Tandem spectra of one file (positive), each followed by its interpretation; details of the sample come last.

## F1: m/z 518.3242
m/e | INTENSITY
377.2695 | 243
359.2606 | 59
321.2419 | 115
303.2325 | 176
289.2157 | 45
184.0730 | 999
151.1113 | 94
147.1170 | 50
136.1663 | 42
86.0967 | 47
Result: A weak lead: LPC 18:3, C26H48NO7P, [M+H]+. (p = 0.63). Elutes at 12.4 min.
Fragment ions: 86.0967 = C5H12N+; 147.1170 = C11H15+; 151.1113 = C10H15O+; 184.0730 = C5H15NO4P+; 289.2157 = C19H29O2+; 321.2419 = C20H33O3+ loss of C6H16NO4P

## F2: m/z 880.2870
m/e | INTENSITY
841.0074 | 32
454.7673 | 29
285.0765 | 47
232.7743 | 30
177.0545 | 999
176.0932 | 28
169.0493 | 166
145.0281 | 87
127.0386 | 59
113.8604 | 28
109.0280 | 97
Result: Tentatively COc1cc(C=CC(=O)OCC2OC(COC(C)=O)(OC3OC(COC(C)=O)C(O)C(OC(C)=O)C3OC(C)=O)C(OC(=O)C=Cc3ccc(O)c(OC)c3)C2O)ccc1O or a related isomer (C40H46O21, [M+NH4]+). (p = 0.53). Elutes at 12.4 min.
Fragment ions: 109.0280 = C6H5O2+; 127.0386 = C6H7O3+; 145.0281 = C9H5O2+; 169.0493 = C8H9O4+; 177.0545 = C10H9O3+
Structure candidates for C40H46O21 [M+NH4]+, most likely first: 0.30 COc1cc(C=CC(=O)OCC2OC(COC(C)=O)(OC3OC(COC(C)=O)C(OC(C)=O)C(O)C3OC(C)=O)C(OC(=O)C=Cc3ccc(O)c(OC)c3)C2O)ccc1O; 0.19 COc1cc(C=CC(=O)OCC2OC(COC(C)=O)(OC3OC(COC(C)=O)C(O)C(OC(C)=O)C3OC(C)=O)C(OC(=O)C=Cc3ccc(O)c(OC)c3)C2O)ccc1O; 0.09 COc1cc(C=CC(=O)OCC2OC(COC(C)=O)(OC3OC(COC(C)=O)C(OC(C)=O)C(OC(C)=O)C3O)C(OC(=O)C=Cc3ccc(O)c(OC)c3)C2O)ccc1O; 0.42 other

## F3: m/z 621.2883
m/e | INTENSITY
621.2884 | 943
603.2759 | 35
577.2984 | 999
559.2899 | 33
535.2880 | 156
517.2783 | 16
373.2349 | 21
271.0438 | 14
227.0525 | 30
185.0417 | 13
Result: Ion C30H46NaO12+, likely [M+Na]+ of C30H46O12; structure open. Elutes at 12.4 min.

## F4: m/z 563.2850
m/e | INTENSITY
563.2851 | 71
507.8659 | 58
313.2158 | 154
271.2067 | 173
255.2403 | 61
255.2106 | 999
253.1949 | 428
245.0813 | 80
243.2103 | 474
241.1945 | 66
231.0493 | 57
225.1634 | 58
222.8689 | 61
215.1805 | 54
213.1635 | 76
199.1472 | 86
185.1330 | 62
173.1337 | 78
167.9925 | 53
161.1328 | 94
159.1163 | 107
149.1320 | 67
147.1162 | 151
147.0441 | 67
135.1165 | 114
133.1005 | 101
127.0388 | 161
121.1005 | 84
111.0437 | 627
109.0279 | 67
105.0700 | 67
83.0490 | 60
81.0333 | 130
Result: Tentative composition C30H43O10+. (p = 0.65). Elutes at 12.4 min.
Fragment ions: 81.0333 = C5H5O+; 83.0490 = C5H7O+; 105.0700 = C8H9+; 109.0279 = C6H5O2+; 111.0437 = C6H7O2+; 121.1005 = C9H13+; 127.0388 = C6H7O3+; 133.1005 = C10H13+; 135.1165 = C10H15+; 147.0441 = C9H7O2+; 147.1162 = C11H15+; 149.1320 = C11H17+; 159.1163 = C12H15+; 161.1328 = C12H17+; 199.1472 = C15H19+; 213.1635 = C16H21+; 225.1634 = C17H21+; 231.0493 = C9H11O7+; 241.1945 = C18H25+; 243.2103 = C18H27+; 253.1949 = C19H25+; 255.2106 = C19H27+; 313.2158 = C21H29O2+; 563.2851 = precursor

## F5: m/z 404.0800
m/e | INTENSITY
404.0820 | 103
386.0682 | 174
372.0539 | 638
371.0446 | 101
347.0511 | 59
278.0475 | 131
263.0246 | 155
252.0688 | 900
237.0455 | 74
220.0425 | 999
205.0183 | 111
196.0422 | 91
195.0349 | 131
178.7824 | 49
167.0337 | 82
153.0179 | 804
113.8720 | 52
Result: Ion C19H18NO7S+, likely [M+H]+ of C19H17NO7S; structure open. (p = 0.86). Elutes at 12.5 min.
Fragment ions: 153.0179 = C7H5O4+; 167.0337 = C8H7O4+; 195.0349 = C9H9NO2S+•; 196.0422 = C9H10NO2S+; 205.0183 = C10H7NO2S+•; 220.0425 = C11H10NO2S+ loss of C8H8O5; 252.0688 = C12H14NO3S+ loss of C7H4O4; 263.0246 = C12H9NO4S+•; 278.0475 = C13H12NO4S+ loss of C6H6O3; 371.0446 = C18H13NO6S+•; 386.0682 = C19H16NO6S+ loss of H2O; 404.0820 = precursor

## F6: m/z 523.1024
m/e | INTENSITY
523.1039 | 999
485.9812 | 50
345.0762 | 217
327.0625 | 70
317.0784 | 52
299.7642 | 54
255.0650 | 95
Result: Ion C30H19O9+, likely [M+H]+ of C30H18O9; structure open. Elutes at 12.5 min.

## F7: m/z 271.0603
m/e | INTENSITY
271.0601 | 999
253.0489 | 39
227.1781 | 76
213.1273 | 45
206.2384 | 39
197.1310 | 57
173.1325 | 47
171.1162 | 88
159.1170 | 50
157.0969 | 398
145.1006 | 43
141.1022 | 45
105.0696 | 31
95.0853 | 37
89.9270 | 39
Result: Tentative composition C15H11O5+. This scan alone may not settle the call. Elutes at 12.5 min.

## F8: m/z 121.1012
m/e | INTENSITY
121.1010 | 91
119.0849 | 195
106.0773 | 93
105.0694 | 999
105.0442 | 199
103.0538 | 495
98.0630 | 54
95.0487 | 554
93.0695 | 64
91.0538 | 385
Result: Ion formula C9H13+; adduct and structure open. Elutes at 12.6 min.

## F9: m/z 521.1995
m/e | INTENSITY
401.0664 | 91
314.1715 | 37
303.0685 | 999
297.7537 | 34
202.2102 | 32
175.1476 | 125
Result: Ion C24H34NaO11+, likely [M+Na]+ of C24H34O11; structure open. Another ion of the same compound would help confirm this. (p = 0.82). Elutes at 12.6 min.
Fragment ions: 175.1476 = C13H19+; 303.0685 = C10H16NaO9+

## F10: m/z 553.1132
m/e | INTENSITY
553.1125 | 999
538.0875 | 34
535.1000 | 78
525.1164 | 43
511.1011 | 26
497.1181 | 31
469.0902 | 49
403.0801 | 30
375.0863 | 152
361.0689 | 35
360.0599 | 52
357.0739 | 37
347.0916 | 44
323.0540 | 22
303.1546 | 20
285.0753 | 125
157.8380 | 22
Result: Ion C31H21O10+, likely [M+H]+ of C31H20O10; structure open. (p = 0.84). Elutes at 12.6 min.
Fragment ions: 285.0753 = C16H13O5+; 323.0540 = C18H11O6+; 357.0739 = C22H13O5+ loss of C9H8O5; 361.0689 = C21H13O6+ loss of C10H8O4; 375.0863 = C22H15O6+ loss of C9H6O4; 403.0801 = C23H15O7+ loss of C8H6O3; 469.0902 = C27H17O8+ loss of C4H4O2; 511.1011 = C29H19O9+ loss of C2H2O; 525.1164 = C30H21O9+ loss of CO; 535.1000 = C31H19O9+ loss of H2O; 538.0875 = C30H18O10+•; 553.1125 = precursor

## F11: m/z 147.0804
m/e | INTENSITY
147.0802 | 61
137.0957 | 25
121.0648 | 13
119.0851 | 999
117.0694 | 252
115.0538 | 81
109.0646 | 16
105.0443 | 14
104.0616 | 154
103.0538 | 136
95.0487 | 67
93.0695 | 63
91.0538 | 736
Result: [M+H-H2O]+ of C10H12O2; best candidate, uncertain: 2,4,6-trimethylbenzoic acid, Cc1cc(C)c(C(=O)O)c(C)c1. (p = 0.53). Elutes at 12.6 min.
Fragment ions: 91.0538 = C7H7+ loss of C3H4O; 93.0695 = C7H9+ loss of C3H2O; 95.0487 = C6H7O+ loss of C4H4; 103.0538 = C8H7+ loss of C2H4O; 104.0616 = C8H8+•; 115.0538 = C9H7+ loss of CH4O; 117.0694 = C9H9+ loss of CH2O; 119.0851 = C9H11+ loss of CO; 147.0802 = precursor
Structure candidates for C10H12O2 [M+H-H2O]+, most likely first: 0.53 2,4,6-trimethylbenzoic acid, Cc1cc(C)c(C(=O)O)c(C)c1; 0.47 other

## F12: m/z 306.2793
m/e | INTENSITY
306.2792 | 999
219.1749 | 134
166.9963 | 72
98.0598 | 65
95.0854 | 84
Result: Ion formula C20H36NO+; adduct and structure open. This scan alone may not settle the call. Elutes at 12.6 min.

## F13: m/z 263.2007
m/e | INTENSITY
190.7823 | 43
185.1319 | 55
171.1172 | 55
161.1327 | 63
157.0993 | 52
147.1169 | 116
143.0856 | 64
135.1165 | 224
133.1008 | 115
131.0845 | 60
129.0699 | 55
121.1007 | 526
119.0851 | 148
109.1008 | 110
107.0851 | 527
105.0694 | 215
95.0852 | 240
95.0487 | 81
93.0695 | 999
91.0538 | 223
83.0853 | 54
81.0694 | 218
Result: A weak lead: FA 17:3;O, C17H28O3, [M+H-H2O]+. (p = 0.54). Elutes at 12.6 min.
Fragment ions: 81.0694 = C6H9+ loss of C11H18O2; 83.0853 = C6H11+ loss of C11H16O2; 91.0538 = C7H7+ loss of C10H20O2; 93.0695 = C7H9+ loss of C10H18O2; 95.0487 = C6H7O+ loss of C11H20O; 95.0852 = C7H11+ loss of C10H16O2; 105.0694 = C8H9+ loss of C9H18O2; 107.0851 = C8H11+ loss of C9H16O2; 109.1008 = C8H13+ loss of C9H14O2; 119.0851 = C9H11+ loss of C8H16O2; 121.1007 = C9H13+ loss of C8H14O2; 129.0699 = C10H9+ loss of C7H18O2; 131.0845 = C10H11+ loss of C7H16O2; 133.1008 = C10H13+ loss of C7H14O2; 135.1165 = C10H15+ loss of C7H12O2; 143.0856 = C11H11+ loss of C6H16O2; 147.1169 = C11H15+ loss of C6H12O2; 161.1327 = C12H17+ loss of C5H10O2; 185.1319 = C14H17+ loss of C3H10O2

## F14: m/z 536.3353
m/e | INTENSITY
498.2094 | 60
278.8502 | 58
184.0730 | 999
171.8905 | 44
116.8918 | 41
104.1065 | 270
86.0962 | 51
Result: A weak lead: LPC 18:2;O, C26H50NO8P, [M+H]+. (p = 0.93). Elutes at 12.7 min.
Fragment ions: 86.0962 = C5H12N+; 104.1065 = C5H14NO+; 184.0730 = C5H15NO4P+

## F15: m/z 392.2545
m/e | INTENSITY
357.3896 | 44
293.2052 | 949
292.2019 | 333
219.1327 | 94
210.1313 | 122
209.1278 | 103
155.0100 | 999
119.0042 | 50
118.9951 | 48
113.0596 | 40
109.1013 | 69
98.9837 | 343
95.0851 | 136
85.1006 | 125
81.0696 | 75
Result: Ion formula C21H34N3O4+; adduct and structure open. This scan alone may not settle the call. Elutes at 12.8 min.

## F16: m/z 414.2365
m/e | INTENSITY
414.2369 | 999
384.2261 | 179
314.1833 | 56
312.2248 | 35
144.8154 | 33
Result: Ion formula C21H33N3NaO4+; adduct and structure open. Another ion of the same compound would help confirm this. Elutes at 12.8 min.

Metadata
Organism or sample type: Sorghum bicolor
Mass spectrometer: Orbitrap Fusion
Study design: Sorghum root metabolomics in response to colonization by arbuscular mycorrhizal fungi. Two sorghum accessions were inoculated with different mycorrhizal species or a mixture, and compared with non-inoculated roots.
Material: root
Strain: accession PI29
Method: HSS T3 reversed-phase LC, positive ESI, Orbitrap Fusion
Study: Sorghum Root Metabolomics
Accession: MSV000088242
